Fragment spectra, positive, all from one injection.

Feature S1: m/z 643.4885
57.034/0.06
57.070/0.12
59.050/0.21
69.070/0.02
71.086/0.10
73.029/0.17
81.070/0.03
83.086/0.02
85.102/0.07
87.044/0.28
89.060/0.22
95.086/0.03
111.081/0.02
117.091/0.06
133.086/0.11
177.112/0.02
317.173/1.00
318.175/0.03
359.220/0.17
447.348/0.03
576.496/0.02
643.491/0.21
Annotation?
Small ions: 89.060 C4H9O2+, 87.044 C4H7O2+, 85.102 C6H13+, 73.029 C3H5O2+, 71.086 C5H11+, 59.050 C3H7O+, 57.070 C4H9+, 57.034 C3H5O+. Formula candidates: C35H67N2O8+ (score 0.35, explains 92%). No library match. It comes off at 440 s.

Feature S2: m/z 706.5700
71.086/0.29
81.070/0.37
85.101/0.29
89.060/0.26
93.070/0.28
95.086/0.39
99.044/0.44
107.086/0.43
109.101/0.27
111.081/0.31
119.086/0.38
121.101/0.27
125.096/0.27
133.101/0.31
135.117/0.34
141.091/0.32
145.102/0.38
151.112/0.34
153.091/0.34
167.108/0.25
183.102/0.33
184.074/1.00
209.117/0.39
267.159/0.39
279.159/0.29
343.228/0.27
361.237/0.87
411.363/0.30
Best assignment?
Small ions: 167.108 C10H15O2+, 145.102 C11H13+, 141.091 C8H13O2+, 135.117 C10H15+, 133.101 C10H13+, 125.096 C8H13O+, 119.086 C9H11+, 111.081 C7H11O+, 109.101 C8H13+, 107.086 C8H11+, 99.044 C5H7O2+, 95.086 C7H11+, 93.070 C7H9+, 89.060 C4H9O2+, 85.101 C6H13+, 81.070 C6H9+, 71.086 C5H11+. No formula scored well. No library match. It comes off at 434 s.

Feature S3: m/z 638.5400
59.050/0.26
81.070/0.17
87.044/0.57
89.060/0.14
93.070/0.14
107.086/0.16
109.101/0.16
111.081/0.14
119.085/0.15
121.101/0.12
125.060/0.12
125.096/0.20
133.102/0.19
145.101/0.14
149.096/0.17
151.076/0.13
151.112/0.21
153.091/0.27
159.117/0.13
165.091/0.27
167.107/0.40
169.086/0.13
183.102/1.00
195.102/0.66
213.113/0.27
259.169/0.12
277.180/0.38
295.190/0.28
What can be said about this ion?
Small ions: 159.117 C12H15+, 149.096 C10H13O+, 145.101 C11H13+, 133.102 C10H13+, 125.060 C7H9O2+, 119.085 C9H11+, 111.081 C7H11O+, 109.101 C8H13+, 107.086 C8H11+, 93.070 C7H9+, 89.060 C4H9O2+, 87.044 C4H7O2+, 81.070 C6H9+, 59.050 C3H7O+. No formula scored well. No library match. It comes off at 437 s.

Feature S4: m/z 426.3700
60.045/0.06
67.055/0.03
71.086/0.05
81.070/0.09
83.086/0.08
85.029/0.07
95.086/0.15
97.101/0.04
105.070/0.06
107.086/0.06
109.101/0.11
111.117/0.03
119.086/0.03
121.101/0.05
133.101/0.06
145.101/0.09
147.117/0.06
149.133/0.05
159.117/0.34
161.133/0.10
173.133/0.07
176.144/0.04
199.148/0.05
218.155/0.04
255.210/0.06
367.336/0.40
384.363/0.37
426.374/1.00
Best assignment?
Ion formula probably C29H48NO+. Likely class: Steroids and steroid derivatives. (p = 0.76). It comes off at 440 s.
Assigned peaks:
- 426.374 = C29H48NO+ precursor
- 384.363 = C27H46N+ (C2H2O lost)
- 367.336 = C27H43+ (C2H5NO lost)
- 255.210 = C19H27+ (C10H21NO lost)
- 218.155 = C14H20NO+
- 199.148 = C15H19+
- 176.144 = C12H18N+
- 173.133 = C13H17+
- 161.133 = C12H17+
- 159.117 = C12H15+
- 149.133 = C11H17+
- 147.117 = C11H15+
- 145.101 = C11H13+
- 133.101 = C10H13+
- 119.086 = C9H11+
- 111.117 = C8H15+
- 109.101 = C8H13+
- 107.086 = C8H11+
- 105.070 = C8H9+
- 97.101 = C7H13+
- 95.086 = C7H11+
- 83.086 = C6H11+
- 81.070 = C6H9+
- 71.086 = C5H11+
- 67.055 = C5H7+
- 60.045 = C2H6NO+
Candidates, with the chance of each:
- CC(=O)NC1CCC2(C)C(=CC=C3C2CCC2(C)C3CCC2C(C)CCCC(C)C)C1 as [M+H]+: 7%
- CC(=O)NC1CC2C3CCC(C(C)CCCC(C)C)C3(C)CCC2C2(C)CCC(O)CC12O as [M+H-2H2O]+: 4%
- none of these: 89%

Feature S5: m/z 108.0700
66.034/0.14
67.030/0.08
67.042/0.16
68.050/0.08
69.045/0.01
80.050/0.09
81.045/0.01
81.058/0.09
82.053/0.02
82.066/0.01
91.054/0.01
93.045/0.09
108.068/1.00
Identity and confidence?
Small ions: 93.045 C5H5N2+, 81.045 C4H5N2+, 80.050 C5H6N+, 68.050 C4H6N+, 67.030 C3H3N2+, 66.034 C4H4N+. No formula scored well. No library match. It comes off at 435 s.

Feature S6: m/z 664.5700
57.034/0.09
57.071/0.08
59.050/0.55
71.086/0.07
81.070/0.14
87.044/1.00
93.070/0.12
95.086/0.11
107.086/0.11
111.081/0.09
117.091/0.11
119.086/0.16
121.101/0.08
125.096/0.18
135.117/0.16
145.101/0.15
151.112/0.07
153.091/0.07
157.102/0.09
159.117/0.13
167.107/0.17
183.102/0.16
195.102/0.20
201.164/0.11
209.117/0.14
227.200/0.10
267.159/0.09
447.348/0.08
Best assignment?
Small ions: 159.117 C12H15+, 157.102 C12H13+, 151.112 C10H15O+, 145.101 C11H13+, 135.117 C10H15+, 125.096 C8H13O+, 119.086 C9H11+, 117.091 C6H13O2+, 111.081 C7H11O+, 107.086 C8H11+, 95.086 C7H11+, 93.070 C7H9+, 87.044 C4H7O2+, 81.070 C6H9+, 71.086 C5H11+, 59.050 C3H7O+, 57.071 C4H9+, 57.034 C3H5O+. Formula candidates: C37H78NO8+ (score 0.28, explains 100%); C44H74NO3+ (score 0.12, explains 96%). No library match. It comes off at 435 s.

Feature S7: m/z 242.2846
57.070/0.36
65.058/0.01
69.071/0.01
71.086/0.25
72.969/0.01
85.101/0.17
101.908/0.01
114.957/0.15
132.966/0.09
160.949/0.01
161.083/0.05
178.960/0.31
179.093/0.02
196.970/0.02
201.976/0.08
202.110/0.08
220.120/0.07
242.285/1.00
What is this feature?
Ion formula C16H36N+; adduct and structure open. It comes off at 433 s.

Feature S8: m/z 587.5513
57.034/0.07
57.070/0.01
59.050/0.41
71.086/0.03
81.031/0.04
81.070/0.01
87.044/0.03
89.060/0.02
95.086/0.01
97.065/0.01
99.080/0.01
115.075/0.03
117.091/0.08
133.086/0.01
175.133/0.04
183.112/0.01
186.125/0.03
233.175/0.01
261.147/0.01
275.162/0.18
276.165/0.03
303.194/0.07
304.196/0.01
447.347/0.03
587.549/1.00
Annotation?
[M+Na]+ of C36H72N2O2; a weak lead is N-[2-(hexadecanoylamino)ethyl]octadecanamide, CCCCCCCCCCCCCCCCCC(=O)NCCNC(=O)CCCCCCCCCCCCCCC or something close to it. This ion alone may not settle the call. (p = 0.67). It comes off at 435 s.
Assigned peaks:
- 587.549 = C36H72N2NaO2+ precursor
- 117.091 = C6H13O2+
- 115.075 = C6H11O2+
- 87.044 = C4H7O2+
- 81.031 = C3H6NaO+
- 71.086 = C5H11+
- 59.050 = C3H7O+
- 57.034 = C3H5O+

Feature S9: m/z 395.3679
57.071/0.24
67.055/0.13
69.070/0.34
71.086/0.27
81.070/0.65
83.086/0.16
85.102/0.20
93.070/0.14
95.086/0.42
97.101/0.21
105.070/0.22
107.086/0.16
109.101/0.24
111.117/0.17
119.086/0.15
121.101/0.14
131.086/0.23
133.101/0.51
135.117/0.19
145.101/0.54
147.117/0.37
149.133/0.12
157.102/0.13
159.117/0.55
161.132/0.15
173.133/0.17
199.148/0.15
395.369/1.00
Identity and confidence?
Ion C29H47+, likely [M+H-2H2O]+ of C29H50O2; structure open. Likely class: Steroids and steroid derivatives. (p = 0.86). It comes off at 437 s.
Assigned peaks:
- 395.369 = C29H47+ precursor
- 199.148 = C15H19+ (C14H28 lost)
- 173.133 = C13H17+
- 161.132 = C12H17+
- 159.117 = C12H15+
- 157.102 = C12H13+
- 149.133 = C11H17+
- 147.117 = C11H15+
- 145.101 = C11H13+
- 135.117 = C10H15+
- 133.101 = C10H13+
- 131.086 = C10H11+
- 119.086 = C9H11+
- 111.117 = C8H15+
- 109.101 = C8H13+
- 107.086 = C8H11+
- 105.070 = C8H9+
- 97.101 = C7H13+
- 95.086 = C7H11+
- 93.070 = C7H9+
- 85.102 = C6H13+
- 83.086 = C6H11+
- 81.070 = C6H9+
- 71.086 = C5H11+
- 69.070 = C5H9+
- 67.055 = C5H7+
- 57.071 = C4H9+

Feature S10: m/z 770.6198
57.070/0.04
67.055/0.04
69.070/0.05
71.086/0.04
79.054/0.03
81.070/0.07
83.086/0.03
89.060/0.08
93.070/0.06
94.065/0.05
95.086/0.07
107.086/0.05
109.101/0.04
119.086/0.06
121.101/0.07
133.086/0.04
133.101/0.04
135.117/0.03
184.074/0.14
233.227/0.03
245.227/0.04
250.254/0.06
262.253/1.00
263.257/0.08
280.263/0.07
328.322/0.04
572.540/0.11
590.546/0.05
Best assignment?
Ion C44H84NO9+, likely [M+H]+ of C44H83NO9; structure open. (p = 0.86). It comes off at 438 s.
Assigned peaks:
- 572.540 = C38H70NO2+ (C6H14O7 lost)
- 328.322 = C20H42NO2+
- 280.263 = C18H34NO+
- 262.253 = C18H32N+
- 250.254 = C17H32N+
- 184.074 = C9H12O4+•
- 119.086 = C9H11+
- 107.086 = C8H11+
- 95.086 = C7H11+
- 94.065 = C6H8N+
- 93.070 = C7H9+
- 81.070 = C6H9+
- 69.070 = C5H9+
- 57.070 = C4H9+

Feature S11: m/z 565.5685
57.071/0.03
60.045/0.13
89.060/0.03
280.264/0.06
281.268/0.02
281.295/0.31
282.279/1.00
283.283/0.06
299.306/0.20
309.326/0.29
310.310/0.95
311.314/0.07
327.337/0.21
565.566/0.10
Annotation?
[M+H]+ of C36H72N2O2; probably N-[2-(hexadecanoylamino)ethyl]octadecanamide, CCCCCCCCCCCCCCCCCC(=O)NCCNC(=O)CCCCCCCCCCCCCCC or a near isomer. Likely class: Fatty Acyls. (p = 0.73). It comes off at 434 s.
Assigned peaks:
- 565.566 = C36H73N2O2+ precursor
- 327.337 = C20H43N2O+
- 310.310 = C20H40NO+
- 309.326 = C20H41N2+
- 299.306 = C18H39N2O+
- 282.279 = C18H36NO+
- 281.295 = C18H37N2+
- 280.264 = C18H34NO+
- 60.045 = C2H6NO+
Candidates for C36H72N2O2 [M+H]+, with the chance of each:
- N-[2-(hexadecanoylamino)ethyl]octadecanamide, CCCCCCCCCCCCCCCCCC(=O)NCCNC(=O)CCCCCCCCCCCCCCC: 73%
- none of these: 27%

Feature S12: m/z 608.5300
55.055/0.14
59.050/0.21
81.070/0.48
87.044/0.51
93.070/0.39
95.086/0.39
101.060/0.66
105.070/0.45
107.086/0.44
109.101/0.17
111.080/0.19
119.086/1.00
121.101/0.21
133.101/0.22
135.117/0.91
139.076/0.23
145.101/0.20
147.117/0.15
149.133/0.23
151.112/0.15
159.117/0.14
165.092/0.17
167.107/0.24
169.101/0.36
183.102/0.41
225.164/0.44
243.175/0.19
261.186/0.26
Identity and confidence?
Small ions: 169.101 C13H13+, 165.092 C10H13O2+, 159.117 C12H15+, 151.112 C10H15O+, 149.133 C11H17+, 147.117 C11H15+, 145.101 C11H13+, 135.117 C10H15+, 133.101 C10H13+, 119.086 C9H11+, 109.101 C8H13+, 107.086 C8H11+, 105.070 C8H9+, 101.060 C5H9O2+, 95.086 C7H11+, 93.070 C7H9+, 87.044 C4H7O2+, 81.070 C6H9+, 59.050 C3H7O+, 55.055 C4H7+. No formula scored well. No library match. It comes off at 436 s.

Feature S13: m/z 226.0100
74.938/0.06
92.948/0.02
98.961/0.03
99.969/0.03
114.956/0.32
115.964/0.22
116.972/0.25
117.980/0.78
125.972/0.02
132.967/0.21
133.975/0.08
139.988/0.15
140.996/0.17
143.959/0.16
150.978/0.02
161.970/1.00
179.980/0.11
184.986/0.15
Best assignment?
Reads as inorganic or metal-containing ion. (p = 0.80). It comes off at 433 s.

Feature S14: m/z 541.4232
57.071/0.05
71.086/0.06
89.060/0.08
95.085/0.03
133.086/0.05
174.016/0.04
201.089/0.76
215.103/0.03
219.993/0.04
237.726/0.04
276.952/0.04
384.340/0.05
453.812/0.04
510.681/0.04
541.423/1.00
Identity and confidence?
Ion formula probably C30H62KO5+. This ion alone may not settle the call. (p = 0.60). It comes off at 441 s.
Assigned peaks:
- 541.423 = C30H62KO5+ precursor
- 201.089 = C8H18KO3+
- 95.085 = C7H11+
- 71.086 = C5H11+
- 57.071 = C4H9+

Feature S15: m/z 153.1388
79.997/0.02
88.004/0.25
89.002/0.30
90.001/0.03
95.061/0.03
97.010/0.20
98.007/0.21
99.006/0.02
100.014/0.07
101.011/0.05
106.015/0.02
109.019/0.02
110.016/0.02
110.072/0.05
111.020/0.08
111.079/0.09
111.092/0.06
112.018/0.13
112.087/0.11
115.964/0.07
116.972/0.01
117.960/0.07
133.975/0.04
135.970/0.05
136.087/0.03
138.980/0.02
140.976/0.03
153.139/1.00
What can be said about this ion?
Ion formula probably C9H17N2+. This ion alone may not settle the call. Some main peaks are unassigned, so the spectrum may be mixed. It comes off at 435 s.

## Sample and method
Sample origin: Homo sapiens
Acquired on: Q Exactive
Method: C18 positive ESI, Q Exactive
Material: vagina
Clinical group: healthy
Extract: ethanol-water (9:1)
Data set: Amerindians UrbanizationGradient
MassIVE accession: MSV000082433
